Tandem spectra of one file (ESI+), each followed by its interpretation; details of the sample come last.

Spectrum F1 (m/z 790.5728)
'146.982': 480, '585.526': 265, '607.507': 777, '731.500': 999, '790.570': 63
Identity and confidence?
Likely formula C44H82NO7P ([M+Na]+, ion C44H82NNaO7P+). Likely class: Glycerophospholipids. (p = 0.77). Retention 19.8 min.
Peak formulas, by exact mass: m/z 146.982 C2H5NaO4P+ | m/z 585.526 C39H69O3+ | m/z 731.500 C41H73NaO7P+ loss of C3H9N | m/z 790.570 C44H82NNaO7P+ (precursor)

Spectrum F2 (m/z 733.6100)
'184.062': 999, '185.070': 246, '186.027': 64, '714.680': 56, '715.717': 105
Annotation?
Tentative composition C42H86O7P+. A better scan would help confirm this. Much of the strong signal is not assigned to this ion. Retention 20.1 min.

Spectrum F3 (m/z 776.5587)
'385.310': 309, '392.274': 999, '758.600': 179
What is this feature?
Tentative composition C45H79NO7P+. A better scan would help confirm this. Retention 21.3 min.

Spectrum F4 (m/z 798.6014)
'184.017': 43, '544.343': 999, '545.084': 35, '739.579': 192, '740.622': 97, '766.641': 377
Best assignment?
Likely formula C45H84NO8P ([M+H]+, ion C45H85NO8P+). Likely class: Glycerophospholipids. A better scan would help confirm this. (p = 0.92). Retention 19.2 min.
Peak formulas, by exact mass: m/z 184.017 C7H7NO3P+ | m/z 544.343 C28H51NO7P+

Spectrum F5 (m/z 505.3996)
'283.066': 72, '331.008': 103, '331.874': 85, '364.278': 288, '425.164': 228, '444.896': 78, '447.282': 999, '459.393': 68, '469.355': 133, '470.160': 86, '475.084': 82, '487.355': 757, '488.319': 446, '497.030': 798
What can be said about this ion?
Tentative composition C30H53N2O4+. A better scan would help confirm this. Much of the strong signal is not assigned to this ion. Retention 20.6 min.

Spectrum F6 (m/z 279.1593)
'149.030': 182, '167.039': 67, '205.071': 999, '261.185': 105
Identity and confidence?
Tentative composition C16H23O4+. Much of the strong signal is not assigned to this ion. Retention 18.9 min.

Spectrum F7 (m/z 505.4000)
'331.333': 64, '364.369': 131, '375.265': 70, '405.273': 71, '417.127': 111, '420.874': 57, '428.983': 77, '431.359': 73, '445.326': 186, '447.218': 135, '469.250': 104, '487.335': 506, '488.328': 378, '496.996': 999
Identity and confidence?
Tentative composition C30H53N2O4+. A better scan would help confirm this. Much of the strong signal is not assigned to this ion. Retention 19.9 min.

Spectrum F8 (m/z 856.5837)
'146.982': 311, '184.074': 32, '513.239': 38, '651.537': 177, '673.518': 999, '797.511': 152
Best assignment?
A weak lead: PC 40:6, C48H84NO8P, [M+Na]+. (p = 0.61). Retention 20.0 min.
Peak formulas, by exact mass: m/z 146.982 C2H5NaO4P+ | m/z 651.537 C43H71O4+ | m/z 797.511 C45H75NaO8P+ loss of C3H9N

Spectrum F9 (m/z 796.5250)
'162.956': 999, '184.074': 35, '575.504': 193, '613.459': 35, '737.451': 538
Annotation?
Tentative composition C42H80KNO8P+. (p = 0.50). Retention 18.8 min.
Peak formulas, by exact mass: m/z 162.956 C2H5KO4P+ | m/z 575.504 C37H67O4+ | m/z 737.451 C39H71KO8P+ loss of C3H9N

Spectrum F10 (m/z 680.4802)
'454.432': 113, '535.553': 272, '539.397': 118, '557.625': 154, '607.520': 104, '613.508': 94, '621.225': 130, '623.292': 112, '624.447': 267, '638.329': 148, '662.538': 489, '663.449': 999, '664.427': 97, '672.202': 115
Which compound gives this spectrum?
Tentative composition C42H67NO4P+. This ion alone may not settle the call. Retention 21.0 min.

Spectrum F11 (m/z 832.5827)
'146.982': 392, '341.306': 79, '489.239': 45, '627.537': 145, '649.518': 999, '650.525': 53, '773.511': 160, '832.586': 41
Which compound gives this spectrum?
A weak lead: PC 38:4, C46H84NO8P, [M+Na]+. (p = 0.50). Retention 20.4 min.
Peak formulas, by exact mass: m/z 146.982 C2H5NaO4P+ | m/z 341.306 C21H41O3+ | m/z 489.239 C25H39NaO6P+ | m/z 627.537 C41H71O4+ | m/z 650.525 C37H74NNaO4P+ | m/z 773.511 C43H75NaO8P+ loss of C3H9N | m/z 832.586 C46H84NNaO8P+ (precursor)

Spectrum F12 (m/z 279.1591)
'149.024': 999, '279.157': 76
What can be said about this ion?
Likely formula C16H22O4 ([M+H]+, ion C16H23O4+). Likely class: Benzene and substituted derivatives. (p = 0.77). Retention 20.3 min.
Chance of each structure for C16H22O4 [M+H]+: Dibutyl phthalate, CCCCOC(=O)c1ccccc1C(=O)OCCCC: 27% | Diisobutyl phthalate, CC(C)COC(=O)c1ccccc1C(=O)OCC(C)C: 8% | Octyl hydrogen phthalate, CCCCCCCCOC(=O)c1ccccc1C(=O)O: 7% | none of these: 58%
Peak formulas, by exact mass: m/z 149.024 C8H5O3+ | m/z 279.157 C16H23O4+ (precursor)

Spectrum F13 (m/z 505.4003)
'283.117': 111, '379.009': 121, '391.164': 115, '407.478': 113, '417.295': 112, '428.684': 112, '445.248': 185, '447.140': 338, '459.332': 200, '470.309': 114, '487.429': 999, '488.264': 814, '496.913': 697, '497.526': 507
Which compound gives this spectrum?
Tentative composition C30H53N2O4+. A better scan would help confirm this. Much of the strong signal is not assigned to this ion. Retention 19.4 min.

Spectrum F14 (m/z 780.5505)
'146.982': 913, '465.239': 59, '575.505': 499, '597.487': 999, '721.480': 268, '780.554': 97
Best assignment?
Likely formula C42H80NO8P ([M+Na]+, ion C42H80NNaO8P+). Likely class: Glycerophospholipids. (p = 0.83). Retention 18.8 min.
Peak formulas, by exact mass: m/z 146.982 C2H5NaO4P+ | m/z 465.239 C23H39NaO6P+ | m/z 575.505 C37H67O4+ | m/z 721.480 C39H71NaO8P+ loss of C3H9N | m/z 780.554 C42H80NNaO8P+ (precursor)

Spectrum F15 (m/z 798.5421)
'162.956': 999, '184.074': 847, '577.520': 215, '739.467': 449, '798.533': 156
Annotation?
Likely formula C42H82NO8P ([M+K]+, ion C42H82KNO8P+). Likely class: Glycerophospholipids. (p = 0.88). Retention 20.3 min.
Peak formulas, by exact mass: m/z 162.956 C2H5KO4P+ | m/z 577.520 C37H69O4+ | m/z 739.467 C39H73KO8P+ loss of C3H9N

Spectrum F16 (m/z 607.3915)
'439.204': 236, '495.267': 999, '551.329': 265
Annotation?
Likely formula C38H55O4P ([M+H]+, ion C38H56O4P+). Likely class: Organic phosphoric acids and derivatives. (p = 0.88). Retention 20.9 min.
Chance of each structure for C38H55O4P [M+H]+: CC(C)(C)c1ccc(OP(=O)(Oc2ccc(C(C)(C)C)cc2C(C)(C)C)Oc2ccc(C(C)(C)C)cc2C(C)(C)C)cc1 (in silico): 16% | (2-tert-butylphenyl) bis(2,4-ditert-butylphenyl) phosphate, CC(C)(C)c1ccc(OP(=O)(Oc2ccccc2C(C)(C)C)Oc2ccc(C(C)(C)C)cc2C(C)(C)C)c(C(C)(C)C)c1: 4% | none of these: 80%
Peak formulas, by exact mass: m/z 439.204 C26H32O4P+ | m/z 495.267 C30H40O4P+ | m/z 551.329 C34H48O4P+ loss of C4H8

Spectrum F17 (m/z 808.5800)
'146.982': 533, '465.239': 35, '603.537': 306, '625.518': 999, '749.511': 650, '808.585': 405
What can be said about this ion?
Ion formula C44H84NNaO8P+; adduct and structure open. Likely class: Glycerophospholipids. (p = 0.95). Retention 20.7 min.
Peak formulas, by exact mass: m/z 146.982 C2H5NaO4P+ | m/z 603.537 C39H71O4+ | m/z 749.511 C41H75NaO8P+ loss of C3H9N | m/z 808.585 C44H84NNaO8P+ (precursor)

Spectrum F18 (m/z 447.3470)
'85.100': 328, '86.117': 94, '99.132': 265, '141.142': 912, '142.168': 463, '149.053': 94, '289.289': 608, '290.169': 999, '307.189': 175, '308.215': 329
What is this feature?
Tentative composition C28H47O4+. Much of the strong signal is not assigned to this ion. Retention 19.3 min.

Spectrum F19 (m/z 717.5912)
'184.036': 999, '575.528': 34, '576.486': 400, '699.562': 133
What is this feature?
Tentative composition C40H82N2O6P+. A better scan would help confirm this. Retention 19.1 min.

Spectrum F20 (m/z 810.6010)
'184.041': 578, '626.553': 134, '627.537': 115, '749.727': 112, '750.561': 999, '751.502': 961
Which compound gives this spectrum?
Tentative composition C46H85NO8P+. Retention 20.7 min.

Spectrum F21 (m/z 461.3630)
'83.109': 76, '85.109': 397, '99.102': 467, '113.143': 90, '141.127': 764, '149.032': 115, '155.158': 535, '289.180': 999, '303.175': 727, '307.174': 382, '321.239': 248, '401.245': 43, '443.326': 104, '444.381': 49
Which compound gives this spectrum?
Tentative composition C29H49O4+. Retention 19.7 min.

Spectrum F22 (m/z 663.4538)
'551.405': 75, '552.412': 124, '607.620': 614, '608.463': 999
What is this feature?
Tentative composition C42H64O4P+. A better scan would help confirm this. Much of the strong signal is not assigned to this ion. Retention 20.9 min.

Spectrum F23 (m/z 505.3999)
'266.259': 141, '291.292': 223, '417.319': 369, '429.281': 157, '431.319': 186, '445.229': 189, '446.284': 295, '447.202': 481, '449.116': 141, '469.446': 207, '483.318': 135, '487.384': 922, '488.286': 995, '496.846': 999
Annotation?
Tentative composition C30H53N2O4+. A better scan would help confirm this. Retention 18.9 min.

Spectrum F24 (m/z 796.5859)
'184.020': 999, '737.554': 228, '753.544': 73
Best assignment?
Tentative composition C45H83NO8P+. A better scan would help confirm this. Retention 19.5 min.

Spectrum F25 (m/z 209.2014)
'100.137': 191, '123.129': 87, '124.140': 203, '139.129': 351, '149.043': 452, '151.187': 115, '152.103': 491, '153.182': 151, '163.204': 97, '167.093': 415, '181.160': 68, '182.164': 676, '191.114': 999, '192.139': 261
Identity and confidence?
Ion formula C13H25N2+; adduct and structure open. A better scan would help confirm this. Retention 19.6 min.

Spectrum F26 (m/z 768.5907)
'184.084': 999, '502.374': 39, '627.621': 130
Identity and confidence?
Tentative composition C44H83NO7P+. A better scan would help confirm this. Much of the strong signal is not assigned to this ion. Retention 19.9 min.

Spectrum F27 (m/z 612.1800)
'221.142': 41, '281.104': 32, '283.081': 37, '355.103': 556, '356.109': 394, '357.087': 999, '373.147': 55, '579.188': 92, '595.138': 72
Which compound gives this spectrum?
Likely siloxane background ion. A better scan would help confirm this. (p = 0.82). Retention 20.3 min.

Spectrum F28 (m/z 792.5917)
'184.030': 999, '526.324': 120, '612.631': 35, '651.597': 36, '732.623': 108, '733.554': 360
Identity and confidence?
Tentative composition C46H83NO7P+. A better scan would help confirm this. Retention 19.7 min.

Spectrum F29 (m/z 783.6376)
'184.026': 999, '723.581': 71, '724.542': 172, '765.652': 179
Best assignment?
Tentative composition C45H88N2O6P+. A better scan would help confirm this. Retention 20.5 min.

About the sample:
Acquired on: LTQ Velos ETD
Method: lipidomics LC-MS/MS positive mode
Run type: pooled QC
Study: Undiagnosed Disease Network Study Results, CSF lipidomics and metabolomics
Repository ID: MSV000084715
